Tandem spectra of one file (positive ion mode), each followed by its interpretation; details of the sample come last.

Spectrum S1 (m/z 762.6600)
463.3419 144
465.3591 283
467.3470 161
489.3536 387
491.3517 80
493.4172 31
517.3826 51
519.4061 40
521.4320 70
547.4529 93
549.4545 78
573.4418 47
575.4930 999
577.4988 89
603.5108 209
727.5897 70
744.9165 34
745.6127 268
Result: Best ion formula, uncertain: C47H88NO6+. Elutes at 25.7 min.

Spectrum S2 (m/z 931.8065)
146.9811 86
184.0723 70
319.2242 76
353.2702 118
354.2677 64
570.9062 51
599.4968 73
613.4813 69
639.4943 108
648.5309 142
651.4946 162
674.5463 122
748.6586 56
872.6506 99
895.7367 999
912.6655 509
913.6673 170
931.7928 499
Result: Best ion formula, uncertain: C57H107N2O7+. This ion alone may not settle the call. Elutes at 25.7 min.

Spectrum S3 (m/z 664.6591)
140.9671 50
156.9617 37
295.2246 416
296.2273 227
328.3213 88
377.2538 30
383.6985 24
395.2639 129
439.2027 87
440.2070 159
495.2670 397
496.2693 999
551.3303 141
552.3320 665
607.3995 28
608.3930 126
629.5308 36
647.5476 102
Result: Best ion formula, uncertain: C43H86NO3+. Some main peaks are unassigned, so the spectrum may be mixed. Elutes at 25.8 min.

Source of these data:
MS platform: LTQ Velos ETD
Study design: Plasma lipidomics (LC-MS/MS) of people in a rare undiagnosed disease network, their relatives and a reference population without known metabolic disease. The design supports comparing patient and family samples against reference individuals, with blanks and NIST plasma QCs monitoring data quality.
Method: LC-MS/MS lipidomics positive mode
Run type: pooled QC
Study: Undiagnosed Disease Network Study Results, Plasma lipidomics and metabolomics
